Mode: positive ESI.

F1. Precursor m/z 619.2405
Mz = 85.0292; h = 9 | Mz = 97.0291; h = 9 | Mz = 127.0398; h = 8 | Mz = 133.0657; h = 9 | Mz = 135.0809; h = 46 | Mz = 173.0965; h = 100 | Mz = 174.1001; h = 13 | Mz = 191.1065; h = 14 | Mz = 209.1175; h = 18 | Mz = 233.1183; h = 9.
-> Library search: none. Formula: undetermined. Small ions: 135.0809 C9H11O+, 97.0291 C5H5O2+, 85.0292 C4H5O2+. tR 5.2 min.

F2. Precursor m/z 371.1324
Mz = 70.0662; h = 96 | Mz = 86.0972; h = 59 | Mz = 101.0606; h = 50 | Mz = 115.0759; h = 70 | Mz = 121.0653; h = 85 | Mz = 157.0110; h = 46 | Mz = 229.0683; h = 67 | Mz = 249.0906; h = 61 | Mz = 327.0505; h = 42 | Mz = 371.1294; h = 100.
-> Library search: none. Formula: undetermined. Small ions: 121.0653 C8H9O+, 115.0759 C6H11O2+, 86.0972 C5H12N+. Often a marker: 86.0972 (leucine or isoleucine immonium); isomers are possible. tR 5.3 min.

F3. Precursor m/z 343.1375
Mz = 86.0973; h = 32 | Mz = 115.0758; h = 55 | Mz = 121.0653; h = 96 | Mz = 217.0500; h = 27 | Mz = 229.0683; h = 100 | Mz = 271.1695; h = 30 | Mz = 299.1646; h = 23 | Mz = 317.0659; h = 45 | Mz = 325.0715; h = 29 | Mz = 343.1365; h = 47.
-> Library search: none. Formula: undetermined. Small ions: 121.0653 C8H9O+, 115.0758 C6H11O2+, 86.0973 C5H12N+. Often a marker: 86.0973 (leucine or isoleucine immonium); isomers are possible. tR 5.1 min.

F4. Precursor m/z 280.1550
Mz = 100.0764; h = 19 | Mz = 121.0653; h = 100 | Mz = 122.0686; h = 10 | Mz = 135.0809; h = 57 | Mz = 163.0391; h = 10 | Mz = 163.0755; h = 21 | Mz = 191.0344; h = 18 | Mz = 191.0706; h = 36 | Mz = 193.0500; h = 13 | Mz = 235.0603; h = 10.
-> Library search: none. Formula candidates: C15H22NO4+ 0.59. Small ions: 135.0809 C9H11O+, 121.0653 C8H9O+, 100.0764 C5H10NO+. tR 5.3 min.

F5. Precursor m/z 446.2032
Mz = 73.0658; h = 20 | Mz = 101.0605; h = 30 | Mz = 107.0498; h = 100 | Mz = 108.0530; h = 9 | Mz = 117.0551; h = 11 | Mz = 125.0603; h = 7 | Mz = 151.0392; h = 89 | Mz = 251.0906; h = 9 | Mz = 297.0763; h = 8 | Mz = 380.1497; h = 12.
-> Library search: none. Formula: undetermined. Small ions: 117.0551 C5H9O3+, 107.0498 C7H7O+, 101.0605 C5H9O2+. tR 5.3 min.

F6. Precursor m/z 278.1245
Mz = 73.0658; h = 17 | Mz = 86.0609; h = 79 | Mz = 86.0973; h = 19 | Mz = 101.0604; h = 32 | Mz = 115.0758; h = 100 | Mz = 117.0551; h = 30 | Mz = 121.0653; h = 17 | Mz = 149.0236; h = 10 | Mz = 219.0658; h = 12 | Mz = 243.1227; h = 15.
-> Ion formula probably C12H16N5O3+. The call may need more than this one scan. Estimated probability 0.71. tR 5.2 min.
Chance of each structure for C12H15N5O3 [M+H]+: Queuine, Nc1nc2[nH]cc(CNC3C=CC(O)C3O)c2c(=O)[nH]1 52% | none of these 48%

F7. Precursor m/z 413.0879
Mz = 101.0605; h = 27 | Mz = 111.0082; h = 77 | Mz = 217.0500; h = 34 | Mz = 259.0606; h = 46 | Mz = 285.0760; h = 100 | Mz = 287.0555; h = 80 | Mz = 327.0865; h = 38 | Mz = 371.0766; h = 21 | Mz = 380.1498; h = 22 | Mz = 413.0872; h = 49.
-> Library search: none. Formula candidates: C18H17F3N2O4P+ 0.53. Top candidate: [M+H]+ of C18H16F3N2O4P. Small ions: 111.0082 C5H3O3+, 101.0605 C5H9O2+. tR 5.1 min.

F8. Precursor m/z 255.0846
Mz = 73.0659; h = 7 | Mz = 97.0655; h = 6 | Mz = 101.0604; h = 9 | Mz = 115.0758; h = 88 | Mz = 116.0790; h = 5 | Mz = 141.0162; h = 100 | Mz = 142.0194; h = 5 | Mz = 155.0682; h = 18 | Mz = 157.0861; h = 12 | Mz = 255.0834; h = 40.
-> Ion formula probably C10H16NaO6+. Estimated probability 0.61. tR 5.3 min.
Chance of each structure for C10H16O6 [M+Na]+: 6-(3-carboxypropanoyloxy)hexanoic acid, O=C(O)CCCCCOC(=O)CCC(=O)O 22% | none of these 78%

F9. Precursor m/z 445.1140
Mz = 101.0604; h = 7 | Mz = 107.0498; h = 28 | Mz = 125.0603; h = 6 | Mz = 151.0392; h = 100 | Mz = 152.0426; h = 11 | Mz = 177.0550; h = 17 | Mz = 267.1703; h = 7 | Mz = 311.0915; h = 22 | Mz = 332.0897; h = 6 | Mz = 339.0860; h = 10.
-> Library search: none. Formula: undetermined. Small ions: 125.0603 C7H9O2+, 107.0498 C7H7O+, 101.0604 C5H9O2+. tR 5.1 min.

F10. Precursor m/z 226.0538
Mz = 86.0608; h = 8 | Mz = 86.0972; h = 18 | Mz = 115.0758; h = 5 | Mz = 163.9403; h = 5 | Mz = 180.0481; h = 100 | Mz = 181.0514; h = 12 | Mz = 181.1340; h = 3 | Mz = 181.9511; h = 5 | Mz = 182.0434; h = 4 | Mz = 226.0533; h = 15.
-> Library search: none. Formula candidates: C10H12NO3S+ 0.81. Top candidate: [M+H]+ of C10H11NO3S. Assuming C10H12NO3S+: main product ions: 180.0481 C9H10NOS+, 86.0608 C4H8NO+. Losses from the precursor: CH2O2 to 180.0481. tR 5.2 min.

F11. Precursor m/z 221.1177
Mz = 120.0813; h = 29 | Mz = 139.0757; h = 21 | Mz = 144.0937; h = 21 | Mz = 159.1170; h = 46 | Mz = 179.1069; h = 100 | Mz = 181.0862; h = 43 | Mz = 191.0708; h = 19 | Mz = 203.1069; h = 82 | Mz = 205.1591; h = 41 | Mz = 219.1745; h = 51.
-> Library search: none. Formula: undetermined. Losses from the precursor: H2O to 203.1069, C2H2O to 179.1069. Small ions: 159.1170 C12H15+. tR 5.3 min.

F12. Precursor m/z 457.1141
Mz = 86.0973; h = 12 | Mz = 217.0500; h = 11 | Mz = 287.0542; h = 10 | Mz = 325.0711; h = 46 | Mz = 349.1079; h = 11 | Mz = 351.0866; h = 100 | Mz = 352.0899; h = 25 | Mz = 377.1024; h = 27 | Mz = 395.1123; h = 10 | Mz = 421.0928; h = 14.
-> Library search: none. Formula candidates: C15H25N2O12S+ 0.17. Small ions: 86.0973 C5H12N+. tR 5.2 min.

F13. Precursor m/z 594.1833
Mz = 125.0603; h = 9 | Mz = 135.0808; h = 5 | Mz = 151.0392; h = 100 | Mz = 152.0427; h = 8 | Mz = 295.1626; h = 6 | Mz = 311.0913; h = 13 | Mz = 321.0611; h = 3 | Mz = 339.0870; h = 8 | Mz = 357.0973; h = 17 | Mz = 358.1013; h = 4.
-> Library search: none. Formula candidates: C31H29N3NaO8+ 0.12. Small ions: 125.0603 C7H9O2+. tR 5.1 min.

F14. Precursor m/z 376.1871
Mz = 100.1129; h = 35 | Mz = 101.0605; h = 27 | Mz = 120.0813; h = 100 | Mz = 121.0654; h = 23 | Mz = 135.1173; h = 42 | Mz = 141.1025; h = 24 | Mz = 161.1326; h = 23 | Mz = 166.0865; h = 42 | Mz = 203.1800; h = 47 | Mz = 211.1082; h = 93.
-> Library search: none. Formula candidates: C19H26N3O5+ 0.35. Small ions: 135.1173 C10H15+, 120.0813 C8H10N+, 100.1129 C6H14N+. Often a marker: 120.0813 (phenylalanine immonium); isomers are possible. tR 5.1 min.

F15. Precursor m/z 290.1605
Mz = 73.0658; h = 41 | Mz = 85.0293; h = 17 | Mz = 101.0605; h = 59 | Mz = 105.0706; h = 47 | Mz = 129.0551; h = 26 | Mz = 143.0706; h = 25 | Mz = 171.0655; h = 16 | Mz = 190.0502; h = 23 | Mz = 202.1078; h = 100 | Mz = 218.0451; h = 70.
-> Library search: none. Formula: undetermined. Small ions: 143.0706 C7H11O3+, 129.0551 C6H9O3+, 101.0605 C5H9O2+. tR 5.1 min.

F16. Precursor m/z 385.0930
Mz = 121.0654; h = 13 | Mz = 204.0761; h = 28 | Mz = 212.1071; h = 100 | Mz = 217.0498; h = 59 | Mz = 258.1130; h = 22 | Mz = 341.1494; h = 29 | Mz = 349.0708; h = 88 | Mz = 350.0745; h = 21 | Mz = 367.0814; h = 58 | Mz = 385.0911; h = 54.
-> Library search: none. Formula: undetermined. Small ions: 121.0654 C8H9O+. tR 5.1 min.

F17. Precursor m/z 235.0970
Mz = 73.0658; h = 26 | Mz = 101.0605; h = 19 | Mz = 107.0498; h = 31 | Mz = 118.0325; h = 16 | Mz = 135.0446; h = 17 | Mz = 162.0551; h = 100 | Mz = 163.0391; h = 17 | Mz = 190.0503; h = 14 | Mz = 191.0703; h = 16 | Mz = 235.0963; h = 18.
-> Ion formula probably C13H15O4+. tR 5.2 min.

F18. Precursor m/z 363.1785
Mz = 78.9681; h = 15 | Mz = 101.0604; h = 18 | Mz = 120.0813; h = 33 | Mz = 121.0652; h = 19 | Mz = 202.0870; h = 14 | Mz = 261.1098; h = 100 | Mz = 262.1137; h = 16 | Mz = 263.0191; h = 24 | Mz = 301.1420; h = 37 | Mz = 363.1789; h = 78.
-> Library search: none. Formula: undetermined. Small ions: 121.0652 C8H9O+, 120.0813 C8H10N+, 101.0604 C5H9O2+. Often a marker: 120.0813 (phenylalanine immonium); isomers are possible. tR 5.1 min.

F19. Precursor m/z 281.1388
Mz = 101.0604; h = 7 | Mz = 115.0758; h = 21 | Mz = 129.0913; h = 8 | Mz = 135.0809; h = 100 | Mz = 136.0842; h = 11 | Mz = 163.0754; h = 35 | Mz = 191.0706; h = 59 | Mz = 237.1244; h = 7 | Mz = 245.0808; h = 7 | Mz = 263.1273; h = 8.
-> C15H21O5+; most likely C15H20O5 as [M+H]+. No structure assigned. Estimated probability 0.78. tR 5.2 min.

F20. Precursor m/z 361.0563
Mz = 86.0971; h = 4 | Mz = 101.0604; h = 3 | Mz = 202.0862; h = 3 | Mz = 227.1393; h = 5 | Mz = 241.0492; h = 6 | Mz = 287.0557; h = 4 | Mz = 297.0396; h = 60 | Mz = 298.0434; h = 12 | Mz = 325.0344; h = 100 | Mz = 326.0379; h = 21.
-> Ion formula probably C17H13O9+. Estimated probability 0.72. tR 5.2 min.

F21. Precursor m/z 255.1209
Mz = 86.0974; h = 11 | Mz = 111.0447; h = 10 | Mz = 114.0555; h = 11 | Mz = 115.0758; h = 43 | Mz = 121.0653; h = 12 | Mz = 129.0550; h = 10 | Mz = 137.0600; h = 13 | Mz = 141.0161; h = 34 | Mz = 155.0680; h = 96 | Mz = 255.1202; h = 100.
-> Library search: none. Formula: undetermined. Small ions: 129.0550 C6H9O3+, 115.0758 C6H11O2+, 86.0974 C5H12N+. tR 5.2 min.

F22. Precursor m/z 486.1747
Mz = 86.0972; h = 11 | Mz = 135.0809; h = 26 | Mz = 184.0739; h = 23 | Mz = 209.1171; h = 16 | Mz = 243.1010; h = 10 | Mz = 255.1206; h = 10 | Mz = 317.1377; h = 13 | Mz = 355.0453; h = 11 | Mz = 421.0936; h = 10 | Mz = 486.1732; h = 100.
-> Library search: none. Formula: undetermined. Small ions: 135.0809 C9H11O+, 86.0972 C5H12N+. tR 5.1 min.

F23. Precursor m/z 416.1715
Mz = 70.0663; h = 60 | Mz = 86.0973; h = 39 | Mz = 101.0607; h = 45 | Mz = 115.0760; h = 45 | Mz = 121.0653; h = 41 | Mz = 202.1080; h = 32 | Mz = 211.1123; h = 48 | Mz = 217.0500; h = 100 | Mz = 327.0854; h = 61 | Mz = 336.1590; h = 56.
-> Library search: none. Formula: undetermined. Small ions: 121.0653 C8H9O+, 115.0760 C6H11O2+, 101.0607 C5H9O2+. tR 5.1 min.

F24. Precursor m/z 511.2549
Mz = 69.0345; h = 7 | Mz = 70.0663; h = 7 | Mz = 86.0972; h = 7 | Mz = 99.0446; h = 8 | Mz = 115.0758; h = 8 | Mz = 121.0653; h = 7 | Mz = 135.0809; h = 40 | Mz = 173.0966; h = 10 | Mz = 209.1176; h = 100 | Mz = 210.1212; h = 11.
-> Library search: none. Formula: undetermined. Small ions: 135.0809 C9H11O+, 115.0758 C6H11O2+, 99.0446 C5H7O2+. tR 5.1 min.

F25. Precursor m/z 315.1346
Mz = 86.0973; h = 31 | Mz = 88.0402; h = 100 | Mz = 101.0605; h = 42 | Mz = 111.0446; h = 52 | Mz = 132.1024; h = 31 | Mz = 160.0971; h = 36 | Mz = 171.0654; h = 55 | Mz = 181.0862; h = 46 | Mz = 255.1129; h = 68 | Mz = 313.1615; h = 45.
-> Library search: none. Formula candidates: C17H19N2O4+ 0.39. Small ions: 111.0446 C6H7O2+, 101.0605 C5H9O2+, 88.0402 C3H6NO2+. tR 5.2 min.

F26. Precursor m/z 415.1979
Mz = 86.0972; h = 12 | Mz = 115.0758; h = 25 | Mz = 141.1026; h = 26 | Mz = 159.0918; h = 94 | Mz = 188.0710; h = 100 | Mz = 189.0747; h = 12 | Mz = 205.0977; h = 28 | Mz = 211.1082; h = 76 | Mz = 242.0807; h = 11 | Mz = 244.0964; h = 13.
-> C21H27N4O5+; most likely C21H26N4O5 as [M+H]+. No structure assigned. Estimated probability 0.78. tR 5.3 min.

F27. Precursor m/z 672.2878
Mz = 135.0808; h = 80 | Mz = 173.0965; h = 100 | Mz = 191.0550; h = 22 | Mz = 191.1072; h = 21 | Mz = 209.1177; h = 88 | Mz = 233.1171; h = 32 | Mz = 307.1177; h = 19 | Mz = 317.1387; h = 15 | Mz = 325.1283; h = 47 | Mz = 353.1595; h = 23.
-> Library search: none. Formula: undetermined. Small ions: 135.0808 C9H11O+. tR 5.1 min.

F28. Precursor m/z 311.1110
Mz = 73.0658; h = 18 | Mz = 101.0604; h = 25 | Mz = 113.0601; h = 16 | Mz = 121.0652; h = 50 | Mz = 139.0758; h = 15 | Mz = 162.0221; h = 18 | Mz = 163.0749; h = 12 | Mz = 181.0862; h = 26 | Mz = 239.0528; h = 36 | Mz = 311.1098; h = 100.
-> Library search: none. Formula: undetermined. Small ions: 121.0652 C8H9O+, 101.0604 C5H9O2+, 73.0658 C4H9O+. tR 5.2 min.

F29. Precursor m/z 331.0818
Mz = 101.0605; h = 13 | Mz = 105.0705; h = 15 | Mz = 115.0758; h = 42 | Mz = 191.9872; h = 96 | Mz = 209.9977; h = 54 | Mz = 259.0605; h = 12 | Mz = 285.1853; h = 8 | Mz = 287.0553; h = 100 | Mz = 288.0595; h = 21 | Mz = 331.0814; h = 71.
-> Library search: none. Formula: undetermined. Small ions: 115.0758 C6H11O2+, 105.0705 C8H9+, 101.0605 C5H9O2+. tR 5.1 min.

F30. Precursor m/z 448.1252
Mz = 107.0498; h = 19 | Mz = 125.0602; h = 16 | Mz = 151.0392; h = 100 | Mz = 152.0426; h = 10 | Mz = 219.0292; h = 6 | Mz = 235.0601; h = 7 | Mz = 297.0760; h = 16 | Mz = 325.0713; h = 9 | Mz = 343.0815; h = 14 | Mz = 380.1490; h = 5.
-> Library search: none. Formula: undetermined. Small ions: 125.0602 C7H9O2+, 107.0498 C7H7O+. tR 5.2 min.

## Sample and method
Organism or sample type: Fusarium fujikuroi
Instrument: Q Exactive
Treatment: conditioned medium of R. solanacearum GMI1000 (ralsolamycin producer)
Material: culture extract
Medium: low-nitrogen ICI medium (6 mM NH4NO3)
Title: Fusarium
Keywords: Co-Culture 10% ICI 100% ICI
